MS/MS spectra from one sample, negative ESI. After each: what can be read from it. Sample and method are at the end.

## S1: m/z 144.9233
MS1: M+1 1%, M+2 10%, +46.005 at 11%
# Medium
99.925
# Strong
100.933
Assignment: Reads as inorganic or metal-containing ion. Confidence 0.80. RT = 650 s Collision energy 35.

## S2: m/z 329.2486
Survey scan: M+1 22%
# Weak
96.960, 177.164 [C13H21- (C9H12O2 lost)], 60.023, 275.268, 221.155 [C14H21O2- (C8H12 lost)], 71.013 [C3H3O2-], 128.926, 146.923, 86.043, 153.901, 135.825, 138.124, 113.099
# Medium
75.008, 231.211 [C17H27- (C5H6O2 lost)], 102.933
# Strong
329.248 [precursor], 285.258 [C21H33- (CO2 lost)], 59.014 [C2H3O2-]
Assignment: Ion C22H33O2-, likely [M-H]- of C22H34O2; structure open. Class: Fatty Acyls. Confidence 0.96. RT = 650 s Collision energy 35.

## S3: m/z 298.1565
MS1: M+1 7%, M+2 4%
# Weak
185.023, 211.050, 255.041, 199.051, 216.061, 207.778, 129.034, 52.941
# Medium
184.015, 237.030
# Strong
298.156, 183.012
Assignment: Ion formula C16H25O3S-; adduct and structure open. The selected precursor is its M+1 isotope peak. RT = 651 s Collision energy 35.

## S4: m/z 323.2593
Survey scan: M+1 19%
# Weak
113.097 [C7H13O-], 120.842, 299.261, 80.965
# Medium
199.134 [C11H19O3- (C9H16 lost)], 223.170 [C14H23O2- (C6H12O lost)]
# Strong
323.259 [precursor], 305.248 [C20H33O2- (H2O lost)]
Assignment: A weak lead: FA 20:2;O, C20H36O3, [M-H]-. Confidence 0.68. RT = 652 s Collision energy 35.

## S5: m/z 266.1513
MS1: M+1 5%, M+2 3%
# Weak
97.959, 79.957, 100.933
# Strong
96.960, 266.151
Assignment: [M-H]- of C12H26O4S; probably Dodecyl sulfate, CCCCCCCCCCCCOS(=O)(=O)O or a near isomer. Class: Organic sulfuric acids and derivatives. The selected precursor is its M+1 isotope peak. Confidence 0.74. RT = 653 s Collision energy 35.

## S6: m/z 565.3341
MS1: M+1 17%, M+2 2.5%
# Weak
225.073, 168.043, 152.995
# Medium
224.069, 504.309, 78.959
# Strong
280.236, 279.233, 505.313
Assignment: Ion formula C27H51NO9P-; adduct and structure open. The selected precursor is its M+1 isotope peak. RT = 654 s Collision energy 35.

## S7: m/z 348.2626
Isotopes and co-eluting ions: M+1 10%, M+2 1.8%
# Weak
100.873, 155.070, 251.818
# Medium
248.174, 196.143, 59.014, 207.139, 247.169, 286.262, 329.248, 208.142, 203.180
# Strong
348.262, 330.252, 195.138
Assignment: Ion formula C22H35O3-; adduct and structure open. The selected precursor is its M+1 isotope peak. RT = 654 s Collision energy 35.

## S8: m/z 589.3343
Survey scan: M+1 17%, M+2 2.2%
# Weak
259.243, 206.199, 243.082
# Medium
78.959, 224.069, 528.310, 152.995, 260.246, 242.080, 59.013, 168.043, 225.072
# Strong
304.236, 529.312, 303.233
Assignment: Ion formula C29H51NO9P-; adduct and structure open. The selected precursor is its M+1 isotope peak. RT = 655 s Collision energy 35.

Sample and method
Organism or sample type: Homo sapiens
Acquired on: Thermo Fusion Tribrid Orbitrap
Preparation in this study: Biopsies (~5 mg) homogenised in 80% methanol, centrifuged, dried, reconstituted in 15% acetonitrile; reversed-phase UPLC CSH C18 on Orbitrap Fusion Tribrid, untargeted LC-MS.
Sample: material: colon biopsy; clinical group: ulcerative colitis; treatment: before FMT-AID; chromatography: Reversed phase; ACQUITY UPLC CSH C18 (100 x 1 mm, 1.7 um); factor: Pre-FMT
Data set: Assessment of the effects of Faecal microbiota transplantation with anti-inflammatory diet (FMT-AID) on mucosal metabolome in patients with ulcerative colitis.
